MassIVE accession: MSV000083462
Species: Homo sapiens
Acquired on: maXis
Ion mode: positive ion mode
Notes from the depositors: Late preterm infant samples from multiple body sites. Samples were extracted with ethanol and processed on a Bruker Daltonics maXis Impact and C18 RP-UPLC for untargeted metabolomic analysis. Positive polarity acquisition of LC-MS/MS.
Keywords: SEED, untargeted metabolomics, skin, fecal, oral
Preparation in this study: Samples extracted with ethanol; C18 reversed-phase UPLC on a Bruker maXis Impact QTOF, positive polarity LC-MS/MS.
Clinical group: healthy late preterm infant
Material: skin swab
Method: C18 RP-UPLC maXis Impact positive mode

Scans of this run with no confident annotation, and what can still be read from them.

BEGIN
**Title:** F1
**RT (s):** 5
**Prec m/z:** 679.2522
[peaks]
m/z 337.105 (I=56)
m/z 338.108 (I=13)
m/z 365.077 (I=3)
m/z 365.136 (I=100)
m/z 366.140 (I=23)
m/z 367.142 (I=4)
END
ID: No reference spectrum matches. Candidate ion formulas, none certain: C40H39O10+ (score 0.12, explains 100%).

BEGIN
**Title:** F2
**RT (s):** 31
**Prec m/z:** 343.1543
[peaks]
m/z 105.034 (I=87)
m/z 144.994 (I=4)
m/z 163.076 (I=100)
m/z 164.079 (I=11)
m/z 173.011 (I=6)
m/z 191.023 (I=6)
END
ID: [M+H]+ of C20H22O5; best candidate, uncertain: Di(propylene glycol) dibenzoate, CC(COCC(C)OC(=O)c1ccccc1)OC(=O)c1ccccc1. Class: Benzene and substituted derivatives.
Structure candidates for C20H22O5 [M+H]+, most likely first: Di(propylene glycol) dibenzoate, CC(COCC(C)OC(=O)c1ccccc1)OC(=O)c1ccccc1: 0.61 | 2-(2-benzoyloxypropoxy)propyl benzoate, CC(COC(=O)c1ccccc1)OCC(C)OC(=O)c1ccccc1: 0.11 | 3-(3-benzoyloxypropoxy)propyl benzoate, O=C(OCCCOCCCOC(=O)c1ccccc1)c1ccccc1: 0.10 | 2-(1-benzoyloxypropan-2-yloxy)propyl benzoate, CC(COC(=O)c1ccccc1)OC(C)COC(=O)c1ccccc1: 0.09 | other: 0.09
Fragment ions: m/z 163.076 C10H11O2+ | m/z 105.034 C7H5O+

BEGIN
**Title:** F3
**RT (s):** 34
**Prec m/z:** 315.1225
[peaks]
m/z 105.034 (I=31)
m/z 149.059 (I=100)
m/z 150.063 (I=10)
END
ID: [M+H]+ of C18H18O5; best candidate, uncertain: Diethylene glycol dibenzoate, O=C(OCCOCCOC(=O)c1ccccc1)c1ccccc1.
Structure candidates for C18H18O5 [M+H]+, most likely first: Diethylene glycol dibenzoate, O=C(OCCOCCOC(=O)c1ccccc1)c1ccccc1: 0.56 | other: 0.44
Fragment ions: m/z 149.059 C9H9O2+ | m/z 105.034 C7H5O+

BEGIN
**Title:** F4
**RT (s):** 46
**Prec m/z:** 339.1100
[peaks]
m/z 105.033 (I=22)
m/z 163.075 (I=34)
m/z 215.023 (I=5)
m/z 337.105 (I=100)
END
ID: [M+Na]+ of C18H18O5; best candidate, uncertain: Diethylene glycol dibenzoate, O=C(OCCOCCOC(=O)c1ccccc1)c1ccccc1. What was isolated is the M+2 isotope of that ion.

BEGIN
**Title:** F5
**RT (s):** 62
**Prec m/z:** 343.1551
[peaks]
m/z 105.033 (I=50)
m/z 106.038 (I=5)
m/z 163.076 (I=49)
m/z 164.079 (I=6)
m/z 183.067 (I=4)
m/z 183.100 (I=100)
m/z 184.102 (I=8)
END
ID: Tentatively Di(propylene glycol) dibenzoate, CC(COCC(C)OC(=O)c1ccccc1)OC(=O)c1ccccc1 or a related isomer (C20H22O5, [M+H]+).
Structure candidates for C20H22O5 [M+H]+, most likely first: Di(propylene glycol) dibenzoate, CC(COCC(C)OC(=O)c1ccccc1)OC(=O)c1ccccc1: 0.31 | 2-(2-benzoyloxypropoxy)propyl benzoate, CC(COC(=O)c1ccccc1)OCC(C)OC(=O)c1ccccc1: 0.20 | 3-(3-benzoyloxypropoxy)propyl benzoate, O=C(OCCCOCCCOC(=O)c1ccccc1)c1ccccc1: 0.10 | 3-(2-benzoyloxypropoxy)propyl benzoate, CC(COCCCOC(=O)c1ccccc1)OC(=O)c1ccccc1: 0.04 | other: 0.35
Fragment ions: m/z 183.100 C10H15O3+ | m/z 163.076 C10H11O2+ | m/z 105.033 C7H5O+

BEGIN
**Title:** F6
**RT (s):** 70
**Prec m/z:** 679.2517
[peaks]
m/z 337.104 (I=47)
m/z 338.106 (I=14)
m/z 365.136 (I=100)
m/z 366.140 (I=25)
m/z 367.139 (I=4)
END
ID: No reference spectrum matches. Candidate ion formulas, none certain: C40H39O10+ (score 0.18, explains 100%).

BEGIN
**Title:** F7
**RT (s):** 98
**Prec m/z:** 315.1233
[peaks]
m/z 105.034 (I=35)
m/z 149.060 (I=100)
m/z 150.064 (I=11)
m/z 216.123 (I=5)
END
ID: [M+H]+ of C18H18O5; best candidate, uncertain: Diethylene glycol dibenzoate, O=C(OCCOCCOC(=O)c1ccccc1)c1ccccc1.
Structure candidates for C18H18O5 [M+H]+, most likely first: Diethylene glycol dibenzoate, O=C(OCCOCCOC(=O)c1ccccc1)c1ccccc1: 0.56 | other: 0.44
Fragment ions: m/z 149.060 C9H9O2+ | m/z 105.034 C7H5O+

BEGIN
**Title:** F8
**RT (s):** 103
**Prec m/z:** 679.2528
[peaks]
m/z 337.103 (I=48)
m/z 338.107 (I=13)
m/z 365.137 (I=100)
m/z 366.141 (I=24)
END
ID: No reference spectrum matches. Candidate ion formulas, none certain: C33H43O15+ (score 0.09, explains 100%).

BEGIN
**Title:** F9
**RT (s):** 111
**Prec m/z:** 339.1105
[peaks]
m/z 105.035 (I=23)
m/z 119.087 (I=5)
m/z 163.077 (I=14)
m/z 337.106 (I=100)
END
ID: [M+Na]+ of C18H18O5, probably Diethylene glycol dibenzoate, O=C(OCCOCCOC(=O)c1ccccc1)c1ccccc1. What was isolated is the M+2 isotope of that ion.

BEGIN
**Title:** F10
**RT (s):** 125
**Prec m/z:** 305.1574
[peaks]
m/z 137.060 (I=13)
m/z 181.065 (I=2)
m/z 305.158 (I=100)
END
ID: [M+Na]+ of C12H26O7, probably Hexaethylene glycol, OCCOCCOCCOCCOCCOCCO. Another ion of the same compound would help confirm this.
Fragment ions: m/z 305.158 C12H26NaO7+ (precursor) | m/z 137.060 C8H9O2+

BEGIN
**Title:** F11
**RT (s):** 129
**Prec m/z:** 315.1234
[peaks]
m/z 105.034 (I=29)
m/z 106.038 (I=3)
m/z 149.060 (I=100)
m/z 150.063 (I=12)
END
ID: [M+H]+ of C18H18O5; best candidate, uncertain: Diethylene glycol dibenzoate, O=C(OCCOCCOC(=O)c1ccccc1)c1ccccc1.
Structure candidates for C18H18O5 [M+H]+, most likely first: Diethylene glycol dibenzoate, O=C(OCCOCCOC(=O)c1ccccc1)c1ccccc1: 0.56 | other: 0.44
Fragment ions: m/z 149.060 C9H9O2+ | m/z 105.034 C7H5O+

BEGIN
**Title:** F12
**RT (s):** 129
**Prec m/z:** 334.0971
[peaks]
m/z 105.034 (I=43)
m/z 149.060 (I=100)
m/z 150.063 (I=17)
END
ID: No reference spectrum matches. Formula: undetermined.

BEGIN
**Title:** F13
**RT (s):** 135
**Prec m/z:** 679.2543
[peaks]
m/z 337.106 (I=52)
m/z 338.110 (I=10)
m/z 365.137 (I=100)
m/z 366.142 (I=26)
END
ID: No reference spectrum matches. Candidate ion formulas, none certain: C40H39O10+ (score 0.17, explains 100%).

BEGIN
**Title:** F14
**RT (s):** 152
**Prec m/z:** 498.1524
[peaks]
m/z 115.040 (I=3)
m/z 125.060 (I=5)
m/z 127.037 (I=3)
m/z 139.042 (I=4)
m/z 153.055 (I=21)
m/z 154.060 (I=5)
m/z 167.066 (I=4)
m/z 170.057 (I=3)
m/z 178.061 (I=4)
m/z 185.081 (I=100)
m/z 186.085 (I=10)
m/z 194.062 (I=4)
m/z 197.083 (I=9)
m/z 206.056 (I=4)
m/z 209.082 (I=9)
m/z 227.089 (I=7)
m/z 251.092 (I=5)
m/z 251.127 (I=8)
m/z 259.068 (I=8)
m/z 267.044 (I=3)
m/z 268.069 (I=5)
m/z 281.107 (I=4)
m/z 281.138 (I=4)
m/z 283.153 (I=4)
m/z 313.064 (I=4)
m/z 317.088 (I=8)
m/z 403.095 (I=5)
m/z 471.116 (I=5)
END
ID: Tentative composition C19H29N3NaO9S+. Another ion of the same compound would help confirm this.
Fragment ions: m/z 259.068 C11H12N2NaO4+ | m/z 185.081 C9H13O4+ | m/z 153.055 C8H9O3+ | m/z 125.060 C7H9O2+

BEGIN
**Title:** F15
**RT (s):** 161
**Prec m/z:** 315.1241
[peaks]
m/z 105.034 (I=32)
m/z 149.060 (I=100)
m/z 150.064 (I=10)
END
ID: [M+H]+ of C18H18O5; probably Diethylene glycol dibenzoate, O=C(OCCOCCOC(=O)c1ccccc1)c1ccccc1 or a near isomer.
Structure candidates for C18H18O5 [M+H]+, most likely first: Diethylene glycol dibenzoate, O=C(OCCOCCOC(=O)c1ccccc1)c1ccccc1: 0.48 | other: 0.52
Fragment ions: m/z 149.060 C9H9O2+ | m/z 105.034 C7H5O+

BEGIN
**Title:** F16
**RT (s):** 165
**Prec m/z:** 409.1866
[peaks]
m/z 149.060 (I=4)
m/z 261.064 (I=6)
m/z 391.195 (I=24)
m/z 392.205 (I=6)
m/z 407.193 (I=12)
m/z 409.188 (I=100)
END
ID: Tentative composition C19H30NaO8+. A better scan would help confirm this.

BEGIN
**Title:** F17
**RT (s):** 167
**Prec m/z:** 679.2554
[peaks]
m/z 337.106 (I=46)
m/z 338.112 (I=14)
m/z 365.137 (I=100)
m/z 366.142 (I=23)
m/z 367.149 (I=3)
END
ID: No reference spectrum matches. Candidate ion formulas, none certain: C33H43O15+ (score 0.17, explains 100%); C40H39O10+ (score 0.11, explains 100%); C31H44NaO15+ (score 0.08, explains 100%).

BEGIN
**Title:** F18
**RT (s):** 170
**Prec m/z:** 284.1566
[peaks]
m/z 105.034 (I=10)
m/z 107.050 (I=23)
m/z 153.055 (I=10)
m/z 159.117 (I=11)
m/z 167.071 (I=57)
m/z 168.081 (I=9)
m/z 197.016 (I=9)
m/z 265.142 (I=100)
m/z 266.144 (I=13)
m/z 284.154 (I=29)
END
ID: Tentative composition C15H23O5+. What was isolated is the M+1 isotope of that ion.

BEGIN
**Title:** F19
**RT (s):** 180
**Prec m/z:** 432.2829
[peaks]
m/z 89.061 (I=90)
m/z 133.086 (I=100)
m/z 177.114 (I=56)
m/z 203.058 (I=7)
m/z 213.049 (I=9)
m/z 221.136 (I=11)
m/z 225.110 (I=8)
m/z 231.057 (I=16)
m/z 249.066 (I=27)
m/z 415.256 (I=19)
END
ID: [M+NH4]+ of C18H38O10, probably Nonaethylene glycol, OCCOCCOCCOCCOCCOCCOCCOCCOCCO. Class: Organooxygen compounds.
Structure candidates for C18H38O10 [M+NH4]+, most likely first: Nonaethylene glycol, OCCOCCOCCOCCOCCOCCOCCOCCOCCO: 0.89 | other: 0.11
Fragment ions: m/z 415.256 C18H39O10+ (loss of NH3) | m/z 225.110 C12H17O4+ | m/z 177.114 C8H17O4+ (*CCOCCOCCOCCO) | m/z 133.086 C6H13O3+ (*CCOCCOCCO) | m/z 89.061 C4H9O2+ (*CCOCCO)
